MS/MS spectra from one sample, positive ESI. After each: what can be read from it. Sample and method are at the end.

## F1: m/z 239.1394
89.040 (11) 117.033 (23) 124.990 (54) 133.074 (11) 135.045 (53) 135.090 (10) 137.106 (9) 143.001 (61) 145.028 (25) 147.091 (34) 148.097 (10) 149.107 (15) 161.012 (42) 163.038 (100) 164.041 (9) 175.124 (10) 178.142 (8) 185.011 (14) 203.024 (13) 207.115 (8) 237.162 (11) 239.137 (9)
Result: Probably not a sample metabolite as such: calcium adduct ion, CaC6H23N4O3+. Eluted at 2.2 min.

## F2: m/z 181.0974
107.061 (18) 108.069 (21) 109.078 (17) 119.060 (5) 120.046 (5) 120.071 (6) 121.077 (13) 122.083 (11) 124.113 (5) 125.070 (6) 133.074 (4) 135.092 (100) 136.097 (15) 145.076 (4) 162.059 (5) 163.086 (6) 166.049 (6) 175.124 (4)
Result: The ion is C9H13N2O2+. A better scan would help confirm this. Eluted at 2.3 min.
Annotated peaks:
163.086: C9H11N2O+ loss of H2O
145.076: C9H9N2+ loss of 2 H2O
135.092: C8H11N2+ loss of CH2O2
125.070: C6H9N2O+ loss of C3H4O
122.083: C7H10N2+•
119.060: C7H7N2+ loss of C2H6O2
108.069: C6H8N2+•
107.061: C6H7N2+ loss of C3H6O2

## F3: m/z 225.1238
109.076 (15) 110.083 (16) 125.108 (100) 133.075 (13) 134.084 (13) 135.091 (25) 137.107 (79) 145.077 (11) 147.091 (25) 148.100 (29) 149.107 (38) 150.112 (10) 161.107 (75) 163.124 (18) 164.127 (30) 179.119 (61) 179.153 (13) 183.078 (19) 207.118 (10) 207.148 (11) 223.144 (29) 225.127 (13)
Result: Likely formula C11H16N2O3 ([M+H]+, ion C11H17N2O3+). Eluted at 2.4 min.
Annotated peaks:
161.107: C10H13N2+ loss of CH2O2 + H2O
149.107: C9H13N2+ loss of C2H4O3
148.100: C9H12N2+•
147.091: C9H11N2+ loss of C2H6O3
145.077: C9H9N2+ loss of C2H8O3
137.107: C8H13N2+ loss of C3H4O3
135.091: C8H11N2+ loss of C3H6O3
134.084: C8H10N2+•
125.108: C7H13N2+
109.076: C6H9N2+

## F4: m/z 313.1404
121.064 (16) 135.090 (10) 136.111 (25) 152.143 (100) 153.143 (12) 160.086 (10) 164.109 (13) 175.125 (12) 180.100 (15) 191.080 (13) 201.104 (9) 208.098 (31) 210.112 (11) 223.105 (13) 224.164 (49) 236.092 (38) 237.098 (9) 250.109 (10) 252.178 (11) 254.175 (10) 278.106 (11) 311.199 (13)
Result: Ion formula probably C14H21N2O6+. A better scan would help confirm this. Eluted at 2.6 min.
Annotated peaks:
236.092: C12H14NO4+ loss of C2H7NO2
210.112: C11H16NO3+
152.143: C10H18N+
121.064: C8H9O+

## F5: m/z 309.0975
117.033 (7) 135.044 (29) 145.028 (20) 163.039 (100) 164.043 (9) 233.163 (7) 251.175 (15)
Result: Ion formula probably C15H17O7+. A better scan would help confirm this. Eluted at 2.6 min.
Annotated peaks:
163.039: C9H7O3+
145.028: C9H5O2+
135.044: C8H7O2+
117.033: C8H5O+

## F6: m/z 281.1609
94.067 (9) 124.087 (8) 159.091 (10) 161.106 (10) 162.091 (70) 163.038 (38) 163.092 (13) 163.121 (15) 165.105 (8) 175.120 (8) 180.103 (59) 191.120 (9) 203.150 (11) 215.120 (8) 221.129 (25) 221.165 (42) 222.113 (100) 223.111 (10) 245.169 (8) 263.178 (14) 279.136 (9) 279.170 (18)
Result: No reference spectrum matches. Formula: undetermined. By mass alone: 124.087 C6H10N3+. Eluted at 2.6 min.

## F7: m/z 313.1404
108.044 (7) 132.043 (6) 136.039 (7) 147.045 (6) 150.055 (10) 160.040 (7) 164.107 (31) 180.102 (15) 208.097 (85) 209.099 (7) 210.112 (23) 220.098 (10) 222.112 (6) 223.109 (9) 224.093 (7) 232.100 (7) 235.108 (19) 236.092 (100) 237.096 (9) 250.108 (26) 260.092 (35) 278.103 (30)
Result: Likely formula C14H20N2O6 ([M+H]+, ion C14H21N2O6+). Eluted at 2.6 min.
Annotated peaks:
278.103: C14H16NO5+ loss of H2O + NH3
260.092: C14H14NO4+ loss of 2 H2O + NH3
250.108: C13H16NO4+ loss of CH5NO2
236.092: C12H14NO4+ loss of C2H7NO2
235.108: C12H15N2O3+ loss of C2H6O3
223.109: C11H15N2O3+ loss of C3H6O3
222.112: C12H16NO3+ loss of C2H5NO3
210.112: C11H16NO3+
208.097: C11H14NO3+
180.102: C10H14NO2+
164.107: C10H14NO+
160.040: C9H6NO2+
150.055: C8H8NO2+
147.045: C9H7O2+
136.039: C7H6NO2+
108.044: C6H6NO+

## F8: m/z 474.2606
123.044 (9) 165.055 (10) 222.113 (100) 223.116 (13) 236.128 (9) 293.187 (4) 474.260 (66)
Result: Likely Di-dihydrocaffeoyl spermidine, O=C(CCc1ccc(O)c(O)c1)NCCCCNCCCNC(=O)CCc1ccc(O)c(O)c1 (C25H35N3O6, [M+H]+). Class: Phenols. Eluted at 2.7 min.
Annotated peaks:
474.260: precursor
293.187: C16H25N2O3+
236.128: C13H18NO3+ (*CCCCNC(=O)CCc1ccc(O)c(O)c1)
222.113: C12H16NO3+ (*CCCNC(=O)CCc1ccc(O)c(O)c1)
165.055: C9H9O3+ (*C(=O)CCc1ccc(O)c(O)c1)
123.044: C7H7O2+ (*Cc1ccc(O)c(O)c1)
Possible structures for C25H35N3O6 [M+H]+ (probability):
Di-dihydrocaffeoyl spermidine, O=C(CCc1ccc(O)c(O)c1)NCCCCNCCCNC(=O)CCc1ccc(O)c(O)c1: 80%
NCCCCN(CCCNC(=O)CCc1ccc(O)c(O)c1)C(=O)CCc1ccc(O)c(O)c1: 6%
NCCCNCCCCN(C(=O)CCc1ccc(O)c(O)c1)C(=O)CCc1ccc(O)c(O)c1: 3%
NCCCN(CCCCNC(=O)CCc1ccc(O)c(O)c1)C(=O)CCc1ccc(O)c(O)c1: 3%
none of these: 8%

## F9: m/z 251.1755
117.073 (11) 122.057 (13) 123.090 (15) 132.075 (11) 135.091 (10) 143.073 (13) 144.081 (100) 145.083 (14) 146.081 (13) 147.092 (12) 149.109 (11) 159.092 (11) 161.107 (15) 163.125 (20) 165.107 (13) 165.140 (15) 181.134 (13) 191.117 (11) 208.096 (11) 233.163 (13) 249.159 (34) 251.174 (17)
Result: Ion formula probably C14H23N2O2+. Some main peaks are unassigned, so the spectrum may be mixed. Eluted at 2.7 min.

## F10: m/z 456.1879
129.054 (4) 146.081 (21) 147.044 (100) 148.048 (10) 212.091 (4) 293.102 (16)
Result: Likely formula C21H29NO10 ([M+H]+, ion C21H30NO10+). Eluted at 2.7 min.
Annotated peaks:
293.102: C15H17O6+
212.091: C10H14NO4+
147.044: C9H7O2+
146.081: C6H12NO3+
129.054: C6H9O3+

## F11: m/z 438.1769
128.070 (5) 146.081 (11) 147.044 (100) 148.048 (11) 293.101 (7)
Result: Ion formula probably C21H28NO9+. Eluted at 2.7 min.
Annotated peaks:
293.101: C15H17O6+
147.044: C9H7O2+
146.081: C6H12NO3+
128.070: C6H10NO2+

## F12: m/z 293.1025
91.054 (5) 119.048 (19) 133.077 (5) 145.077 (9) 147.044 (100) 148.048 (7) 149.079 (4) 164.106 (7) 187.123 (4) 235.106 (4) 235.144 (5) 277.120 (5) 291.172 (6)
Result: Likely formula C15H16O6 ([M+H]+, ion C15H17O6+). Class: Cinnamic acids and derivatives. Eluted at 2.8 min.
Annotated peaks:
147.044: C9H7O2+
119.048: C8H7O+
91.054: C7H7+

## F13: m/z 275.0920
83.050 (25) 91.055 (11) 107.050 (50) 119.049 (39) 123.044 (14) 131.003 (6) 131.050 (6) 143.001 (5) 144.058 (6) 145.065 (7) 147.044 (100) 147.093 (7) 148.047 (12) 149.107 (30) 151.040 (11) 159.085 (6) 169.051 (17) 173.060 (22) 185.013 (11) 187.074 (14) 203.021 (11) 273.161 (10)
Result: Ion formula probably C15H15O5+. This ion alone may not settle the call. Eluted at 2.9 min.
Annotated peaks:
173.060: C11H9O2+
147.044: C9H7O2+
145.065: C10H9O+
131.050: C9H7O+
123.044: C7H7O2+
119.049: C8H7O+
91.055: C7H7+
83.050: C5H7O+

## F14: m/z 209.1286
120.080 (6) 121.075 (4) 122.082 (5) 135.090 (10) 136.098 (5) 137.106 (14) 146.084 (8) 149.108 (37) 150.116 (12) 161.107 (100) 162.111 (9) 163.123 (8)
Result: Ion formula probably C11H17N2O2+. Possibly formed in the source. Eluted at 3.0 min.
Annotated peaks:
163.123: C10H15N2+ loss of CH2O2
161.107: C10H13N2+ loss of CH4O2
149.108: C9H13N2+ loss of C2H4O2
137.106: C8H13N2+ loss of C3H4O2
120.080: C8H10N+ loss of C3H7NO2

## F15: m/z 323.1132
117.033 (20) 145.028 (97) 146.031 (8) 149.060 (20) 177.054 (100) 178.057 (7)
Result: [M+H-H2O]+ of C16H20O8; a weak lead is COc1cc(C=CC(=O)OC2C(C)OC(O)C(O)C2O)ccc1O or something close to it. Class: Cinnamic acids and derivatives. Eluted at 3.0 min.
Annotated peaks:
177.054: C10H9O3+
149.060: C9H9O2+
145.028: C9H5O2+
117.033: C8H5O+
Possible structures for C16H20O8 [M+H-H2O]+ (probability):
COc1cc(C=CC(=O)OC2C(C)OC(O)C(O)C2O)ccc1O: 40%
COc1cc(C=CC(=O)OC2C(O)C(C)OC(O)C2O)ccc1O: 6%
COc1cc(C=CC(=O)OC2C(O)OC(C)C(O)C2O)ccc1O: 6%
none of these: 48%

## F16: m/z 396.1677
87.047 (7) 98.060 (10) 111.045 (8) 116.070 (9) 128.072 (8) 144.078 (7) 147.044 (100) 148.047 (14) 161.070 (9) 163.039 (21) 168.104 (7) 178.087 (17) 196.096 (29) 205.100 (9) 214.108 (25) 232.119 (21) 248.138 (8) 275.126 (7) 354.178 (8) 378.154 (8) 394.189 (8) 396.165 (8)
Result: Ion formula probably C20H22N5O4+. Eluted at 3.1 min.
Annotated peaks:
396.165: precursor
248.138: C13H18N3O2+
232.119: C11H14N5O+
214.108: C11H12N5+
196.096: C8H12N4O2+•
178.087: C10H12NO2+
163.039: C9H7O3+
161.070: C9H9N2O+
147.044: C9H7O2+
116.070: C5H10NO2+
111.045: C6H7O2+
98.060: C5H8NO+

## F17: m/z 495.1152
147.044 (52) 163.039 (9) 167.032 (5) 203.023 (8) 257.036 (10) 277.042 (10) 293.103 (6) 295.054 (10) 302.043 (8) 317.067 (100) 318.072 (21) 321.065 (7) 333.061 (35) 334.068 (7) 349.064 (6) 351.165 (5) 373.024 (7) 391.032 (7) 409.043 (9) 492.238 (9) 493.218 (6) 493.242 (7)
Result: Probably not a sample metabolite as such: calcium adduct ion, CaC13H30N3O12Cl+. Eluted at 3.2 min.

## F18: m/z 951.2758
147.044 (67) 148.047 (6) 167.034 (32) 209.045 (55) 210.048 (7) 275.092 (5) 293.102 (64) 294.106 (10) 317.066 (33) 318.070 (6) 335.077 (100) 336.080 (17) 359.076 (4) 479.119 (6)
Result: Likely formula C43H50O24 ([M+H]+, ion C43H51O24+). Class: Flavonoids. Eluted at 3.2 min.
Annotated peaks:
479.119: C22H23O12+
359.076: C18H15O8+
335.077: C16H15O8+
317.066: C16H13O7+
293.102: C15H17O6+
275.092: C15H15O5+
209.045: C10H9O5+
167.034: C8H7O4+
147.044: C9H7O2+

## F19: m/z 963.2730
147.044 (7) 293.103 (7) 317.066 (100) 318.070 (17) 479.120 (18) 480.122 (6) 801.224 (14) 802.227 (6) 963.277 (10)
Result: [M]+ of C44H51O24; a weak lead is COc1cc(C=CC(=O)OC2C(C)OC(OCC3OC(Oc4cc5c(OC6OC(CO)C(O)C(O)C6O)cc(O)cc5[o+]c4-c4cc(O)c(O)c(OC)c4)C(O)C(O)C3O)C(O)C2O)ccc1O or something close to it. Class: Flavonoids. Eluted at 3.3 min.
Annotated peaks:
963.277: precursor
801.224: C38H41O19+
479.120: C22H23O12+
317.066: C16H13O7+
293.103: C15H17O6+
147.044: C9H7O2+
Possible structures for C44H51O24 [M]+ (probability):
COc1cc(C=CC(=O)OC2C(C)OC(OCC3OC(Oc4cc5c(OC6OC(CO)C(O)C(O)C6O)cc(O)cc5[o+]c4-c4cc(O)c(O)c(OC)c4)C(O)C(O)C3O)C(O)C2O)ccc1O: 33%
COc1ccc(C=CC(=O)OC2C(C)OC(OCC3OC(Oc4cc5c(OC6OC(CO)C(O)C(O)C6O)cc(O)cc5[o+]c4-c4cc(O)c(O)c(OC)c4)C(O)C(O)C3O)C(O)C2O)cc1O: 4%
COc1cc(C=CC(=O)OC2C(O)C(C)OC(OC3C(CO)OC(Oc4cc5c(OC6OC(CO)C(O)C(O)C6O)cc(O)cc5[o+]c4-c4cc(O)c(O)c(OC)c4)C(O)C3O)C2O)ccc1O: 4%
none of these: 59%

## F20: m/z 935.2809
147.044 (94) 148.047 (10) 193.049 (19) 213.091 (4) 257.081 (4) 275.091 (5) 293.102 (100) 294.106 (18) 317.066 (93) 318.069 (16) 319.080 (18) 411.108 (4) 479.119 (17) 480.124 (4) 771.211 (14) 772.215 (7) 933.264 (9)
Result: Ion formula probably C43H51O23+. Eluted at 3.3 min.
Annotated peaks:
771.211: C37H39O18+
479.119: C22H23O12+
411.108: C22H19O8+
319.080: C16H15O7+
317.066: C16H13O7+
293.102: C15H17O6+
275.091: C15H15O5+
257.081: C15H13O4+
213.091: C14H13O2+
193.049: C10H9O4+
147.044: C9H7O2+

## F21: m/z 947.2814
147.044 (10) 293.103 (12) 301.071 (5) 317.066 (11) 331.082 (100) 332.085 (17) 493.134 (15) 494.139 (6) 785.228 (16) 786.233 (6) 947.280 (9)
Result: [M]+ of C44H51O23; a weak lead is Malvidin-3-(p-coumaroyl)-rutinoside-5-glucoside, COc1cc(-c2[o+]c3cc(O)cc(OC4OC(CO)C(O)C(O)C4O)c3cc2OC2OC(COC3OC(C)C(OC(=O)C=Cc4ccc(O)cc4)C(O)C3O)C(O)C(O)C2O)cc(OC)c1O or something close to it. Class: Flavonoids. Eluted at 3.4 min.
Annotated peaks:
947.280: precursor
785.228: C38H41O18+
493.134: C23H25O12+
331.082: C17H15O7+
317.066: C16H13O7+
301.071: C16H13O6+
293.103: C15H17O6+
147.044: C9H7O2+
Possible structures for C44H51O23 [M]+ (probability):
Malvidin-3-(p-coumaroyl)-rutinoside-5-glucoside, COc1cc(-c2[o+]c3cc(O)cc(OC4OC(CO)C(O)C(O)C4O)c3cc2OC2OC(COC3OC(C)C(OC(=O)C=Cc4ccc(O)cc4)C(O)C3O)C(O)C(O)C2O)cc(OC)c1O: 52%
COc1cc(-c2[o+]c3cc(O)cc(OC4OC(CO)C(O)C(O)C4O)c3cc2OC2OC(COC3OC(C)C(O)C(O)C3O)C(O)C(OC(=O)C=Cc3ccc(O)cc3)C2O)cc(OC)c1O: 4%
none of these: 44%

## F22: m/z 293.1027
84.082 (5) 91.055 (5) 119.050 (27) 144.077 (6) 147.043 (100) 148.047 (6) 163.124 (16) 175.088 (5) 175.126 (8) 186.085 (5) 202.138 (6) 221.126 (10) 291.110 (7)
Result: The ion is C15H17O6+. A better scan would help confirm this. Eluted at 3.4 min.
Annotated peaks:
147.043: C9H7O2+
119.050: C8H7O+
91.055: C7H7+

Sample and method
Organism or sample type: Solanum tuberosum
MS platform: maXis
Preparation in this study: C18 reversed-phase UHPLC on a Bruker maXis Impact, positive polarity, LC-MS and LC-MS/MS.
Study design: Metabolite profiling of potato samples, probably covering several varieties or preparations with three replicates each. The runs include blanks and standard mixes.
Method: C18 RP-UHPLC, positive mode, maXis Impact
Data set: Food potato 2018
